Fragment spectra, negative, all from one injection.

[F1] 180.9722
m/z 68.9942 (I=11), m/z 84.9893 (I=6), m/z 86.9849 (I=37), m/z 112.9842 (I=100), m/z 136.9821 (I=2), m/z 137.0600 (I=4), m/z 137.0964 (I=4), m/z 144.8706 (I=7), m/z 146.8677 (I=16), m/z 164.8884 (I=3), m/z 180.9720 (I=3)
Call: Likely inorganic or metal-containing ion. Observed at 31.2 min. Energy setting: 21.5.

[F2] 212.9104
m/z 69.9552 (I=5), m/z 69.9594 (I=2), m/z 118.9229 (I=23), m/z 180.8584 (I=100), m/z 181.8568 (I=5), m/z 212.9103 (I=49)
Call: Likely inorganic or metal-containing ion. The spectrum may be mixed. Observed at 31.2 min. Energy setting: 21.5.

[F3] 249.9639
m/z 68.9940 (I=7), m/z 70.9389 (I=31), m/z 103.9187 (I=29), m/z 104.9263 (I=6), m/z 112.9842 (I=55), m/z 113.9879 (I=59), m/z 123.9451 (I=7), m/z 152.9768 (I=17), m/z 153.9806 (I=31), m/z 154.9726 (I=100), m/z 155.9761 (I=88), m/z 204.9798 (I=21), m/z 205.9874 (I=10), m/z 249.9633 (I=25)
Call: Likely inorganic or metal-containing ion. The spectrum may be mixed. Observed at 31.2 min. Energy setting: 21.5.

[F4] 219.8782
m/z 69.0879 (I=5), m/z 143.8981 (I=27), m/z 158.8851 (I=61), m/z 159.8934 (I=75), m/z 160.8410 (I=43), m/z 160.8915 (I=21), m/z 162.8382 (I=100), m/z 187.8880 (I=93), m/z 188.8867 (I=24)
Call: Likely inorganic or metal-containing ion. Observed at 31.2 min. Energy setting: 21.5.

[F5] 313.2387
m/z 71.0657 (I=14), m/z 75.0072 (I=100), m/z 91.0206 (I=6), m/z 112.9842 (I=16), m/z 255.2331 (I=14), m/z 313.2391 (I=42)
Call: Ion C18H33O4-, likely [M-H]- of C18H34O4; structure open. Some main peaks are unassigned, so the spectrum may be mixed. Observed at 31.2 min. Energy setting: 21.5.

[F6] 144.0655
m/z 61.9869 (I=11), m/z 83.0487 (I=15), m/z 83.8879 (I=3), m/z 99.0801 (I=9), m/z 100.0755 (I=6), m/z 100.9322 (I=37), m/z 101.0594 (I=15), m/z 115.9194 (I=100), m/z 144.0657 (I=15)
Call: Likely inorganic or metal-containing ion. Observed at 31.2 min. Energy setting: 21.5.

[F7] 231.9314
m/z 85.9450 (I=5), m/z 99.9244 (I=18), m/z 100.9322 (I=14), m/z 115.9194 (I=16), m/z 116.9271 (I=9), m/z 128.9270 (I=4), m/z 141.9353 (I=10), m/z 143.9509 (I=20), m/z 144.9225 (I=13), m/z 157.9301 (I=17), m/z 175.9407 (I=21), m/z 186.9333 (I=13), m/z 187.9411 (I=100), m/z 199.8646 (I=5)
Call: Likely inorganic or metal-containing ion. Observed at 31.3 min. Energy setting: 21.5.

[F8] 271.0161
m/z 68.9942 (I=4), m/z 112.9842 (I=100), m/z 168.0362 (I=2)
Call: Likely inorganic or metal-containing ion. This scan alone may not settle the call. Observed at 31.3 min. Energy setting: 21.5.

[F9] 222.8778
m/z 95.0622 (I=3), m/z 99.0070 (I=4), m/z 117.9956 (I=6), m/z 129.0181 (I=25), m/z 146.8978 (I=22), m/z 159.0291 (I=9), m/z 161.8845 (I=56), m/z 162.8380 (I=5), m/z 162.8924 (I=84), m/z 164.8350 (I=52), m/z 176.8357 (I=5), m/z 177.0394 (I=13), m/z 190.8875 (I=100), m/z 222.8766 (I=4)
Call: Likely inorganic or metal-containing ion. Observed at 31.3 min. Energy setting: 21.5.

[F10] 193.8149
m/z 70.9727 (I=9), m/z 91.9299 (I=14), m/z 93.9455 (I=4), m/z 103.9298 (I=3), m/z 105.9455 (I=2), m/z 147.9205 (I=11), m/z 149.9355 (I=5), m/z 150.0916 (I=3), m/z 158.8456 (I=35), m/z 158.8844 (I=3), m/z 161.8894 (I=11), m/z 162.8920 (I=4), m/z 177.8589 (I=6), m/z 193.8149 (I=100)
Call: Likely inorganic or metal-containing ion. The spectrum may be mixed. Observed at 31.3 min. Energy setting: 21.5.

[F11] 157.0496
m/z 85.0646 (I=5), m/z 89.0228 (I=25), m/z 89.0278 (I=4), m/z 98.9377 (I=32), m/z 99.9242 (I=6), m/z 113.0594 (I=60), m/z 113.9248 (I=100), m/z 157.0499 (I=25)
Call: Likely inorganic or metal-containing ion. This scan alone may not settle the call. The spectrum may be mixed. Observed at 31.3 min. Energy setting: 21.5.

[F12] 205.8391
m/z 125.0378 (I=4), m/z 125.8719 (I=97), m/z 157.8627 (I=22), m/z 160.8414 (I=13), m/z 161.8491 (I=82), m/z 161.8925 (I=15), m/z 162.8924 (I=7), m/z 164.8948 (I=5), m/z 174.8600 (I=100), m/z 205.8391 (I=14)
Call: Likely inorganic or metal-containing ion. Observed at 31.3 min. Energy setting: 21.5.

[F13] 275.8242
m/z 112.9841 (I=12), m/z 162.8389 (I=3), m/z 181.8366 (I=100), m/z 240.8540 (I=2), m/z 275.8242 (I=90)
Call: Likely inorganic or metal-containing ion. This scan alone may not settle the call. Observed at 31.3 min. Energy setting: 21.5.

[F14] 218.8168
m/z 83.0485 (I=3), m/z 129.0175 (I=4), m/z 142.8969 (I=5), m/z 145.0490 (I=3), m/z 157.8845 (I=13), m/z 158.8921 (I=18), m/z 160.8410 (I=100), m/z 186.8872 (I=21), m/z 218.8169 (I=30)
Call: Likely inorganic or metal-containing ion. Observed at 31.3 min. Energy setting: 21.5.

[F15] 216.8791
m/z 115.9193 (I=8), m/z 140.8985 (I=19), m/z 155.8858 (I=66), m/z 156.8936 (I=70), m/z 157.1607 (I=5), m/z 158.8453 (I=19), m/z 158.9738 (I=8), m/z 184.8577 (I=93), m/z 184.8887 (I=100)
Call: Likely inorganic or metal-containing ion. Observed at 31.3 min. Energy setting: 21.5.

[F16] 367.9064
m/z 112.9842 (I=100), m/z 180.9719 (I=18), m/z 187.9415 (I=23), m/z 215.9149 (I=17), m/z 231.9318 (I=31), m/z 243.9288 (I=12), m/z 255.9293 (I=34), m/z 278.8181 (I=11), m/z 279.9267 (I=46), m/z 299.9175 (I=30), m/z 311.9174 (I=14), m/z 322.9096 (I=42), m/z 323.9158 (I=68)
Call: Likely inorganic or metal-containing ion. Observed at 31.3 min. Energy setting: 21.5.

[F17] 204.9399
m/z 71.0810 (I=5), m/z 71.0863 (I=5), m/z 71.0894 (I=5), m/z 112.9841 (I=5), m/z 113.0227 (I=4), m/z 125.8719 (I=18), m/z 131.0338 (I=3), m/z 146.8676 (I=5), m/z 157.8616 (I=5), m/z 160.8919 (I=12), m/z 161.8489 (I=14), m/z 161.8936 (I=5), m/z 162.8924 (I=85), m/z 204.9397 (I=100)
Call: Likely inorganic or metal-containing ion. Observed at 31.3 min. Energy setting: 21.5.

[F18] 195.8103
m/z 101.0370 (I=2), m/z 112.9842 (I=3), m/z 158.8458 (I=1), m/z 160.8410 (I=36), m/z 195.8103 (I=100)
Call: Likely inorganic or metal-containing ion. Observed at 31.3 min. Energy setting: 21.5.

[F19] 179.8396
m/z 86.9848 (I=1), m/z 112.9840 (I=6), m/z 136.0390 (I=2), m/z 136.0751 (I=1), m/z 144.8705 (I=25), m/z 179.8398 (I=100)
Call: Likely inorganic or metal-containing ion. Observed at 31.3 min. Energy setting: 21.5.

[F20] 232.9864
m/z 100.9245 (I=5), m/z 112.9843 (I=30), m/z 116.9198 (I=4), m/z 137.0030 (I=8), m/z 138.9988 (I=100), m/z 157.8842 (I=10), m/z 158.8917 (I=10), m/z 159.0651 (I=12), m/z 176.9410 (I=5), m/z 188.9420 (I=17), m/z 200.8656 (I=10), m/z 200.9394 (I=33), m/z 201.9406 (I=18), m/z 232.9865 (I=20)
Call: Likely inorganic or metal-containing ion. The spectrum may be mixed. Observed at 31.3 min. Energy setting: 21.5.

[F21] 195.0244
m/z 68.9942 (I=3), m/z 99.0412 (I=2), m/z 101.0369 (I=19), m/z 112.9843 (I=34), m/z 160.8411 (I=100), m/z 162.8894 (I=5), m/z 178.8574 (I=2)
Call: Likely inorganic or metal-containing ion. The spectrum may be mixed. Observed at 31.3 min. Energy setting: 21.5.

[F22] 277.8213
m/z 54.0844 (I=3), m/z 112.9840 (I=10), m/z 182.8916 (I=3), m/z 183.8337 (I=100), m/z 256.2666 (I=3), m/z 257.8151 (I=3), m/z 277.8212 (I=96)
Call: Likely inorganic or metal-containing ion. Observed at 31.3 min. Energy setting: 21.5.

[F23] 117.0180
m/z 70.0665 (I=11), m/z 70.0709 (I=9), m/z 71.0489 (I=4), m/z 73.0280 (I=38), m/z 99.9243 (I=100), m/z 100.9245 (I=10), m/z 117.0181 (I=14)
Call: Likely inorganic or metal-containing ion. The spectrum may be mixed. Observed at 31.3 min. Energy setting: 21.5.

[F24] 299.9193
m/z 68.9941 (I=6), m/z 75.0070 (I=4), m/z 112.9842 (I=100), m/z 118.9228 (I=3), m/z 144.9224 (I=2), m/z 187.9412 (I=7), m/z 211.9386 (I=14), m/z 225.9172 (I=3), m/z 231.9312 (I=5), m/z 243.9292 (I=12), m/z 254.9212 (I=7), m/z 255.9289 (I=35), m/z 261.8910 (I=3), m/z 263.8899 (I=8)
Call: Likely inorganic or metal-containing ion. Observed at 31.3 min. Energy setting: 21.5.

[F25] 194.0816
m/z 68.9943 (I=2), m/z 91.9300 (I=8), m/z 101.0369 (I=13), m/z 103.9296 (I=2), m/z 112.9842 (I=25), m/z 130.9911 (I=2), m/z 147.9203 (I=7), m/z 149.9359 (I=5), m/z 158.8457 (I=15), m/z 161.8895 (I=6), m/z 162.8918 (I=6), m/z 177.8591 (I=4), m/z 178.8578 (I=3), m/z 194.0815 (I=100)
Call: Likely inorganic or metal-containing ion. This scan alone may not settle the call. The spectrum may be mixed. Observed at 31.3 min. Energy setting: 21.5.

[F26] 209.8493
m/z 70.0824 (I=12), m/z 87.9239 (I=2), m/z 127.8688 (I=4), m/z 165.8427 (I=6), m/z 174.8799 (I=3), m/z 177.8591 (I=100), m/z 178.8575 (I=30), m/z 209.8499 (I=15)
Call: Likely inorganic or metal-containing ion. Observed at 31.3 min. Energy setting: 21.5.

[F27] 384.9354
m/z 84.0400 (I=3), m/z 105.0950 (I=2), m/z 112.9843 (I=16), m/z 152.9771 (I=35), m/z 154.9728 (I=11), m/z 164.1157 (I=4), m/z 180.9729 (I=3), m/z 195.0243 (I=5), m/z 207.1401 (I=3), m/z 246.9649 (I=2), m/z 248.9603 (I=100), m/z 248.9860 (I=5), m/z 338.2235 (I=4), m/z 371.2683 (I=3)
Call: Likely inorganic or metal-containing ion. The spectrum may be mixed. Observed at 31.3 min. Energy setting: 21.5.

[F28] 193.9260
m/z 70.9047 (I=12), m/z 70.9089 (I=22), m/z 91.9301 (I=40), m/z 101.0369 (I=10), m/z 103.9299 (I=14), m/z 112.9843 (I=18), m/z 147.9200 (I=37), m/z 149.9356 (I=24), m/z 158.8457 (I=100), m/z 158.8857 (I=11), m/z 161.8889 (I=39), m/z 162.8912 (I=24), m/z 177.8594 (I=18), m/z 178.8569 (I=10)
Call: Likely inorganic or metal-containing ion. The spectrum may be mixed. Observed at 31.3 min. Energy setting: 21.5.

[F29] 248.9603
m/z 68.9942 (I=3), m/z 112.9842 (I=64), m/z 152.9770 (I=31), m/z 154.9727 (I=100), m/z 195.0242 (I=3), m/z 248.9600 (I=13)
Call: Likely inorganic or metal-containing ion. Observed at 31.4 min. Energy setting: 21.5.

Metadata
Species: Solanum lycopersicum
Acquired on: Thermo Q Exactive Plus Orbitrap
Run details: extract: isopropanol/chloroform/methanol lipid extraction; treatment: control (no waterlogging); strain: Moneymaker; material: roots; method: C30 reversed phase, negative mode
Project: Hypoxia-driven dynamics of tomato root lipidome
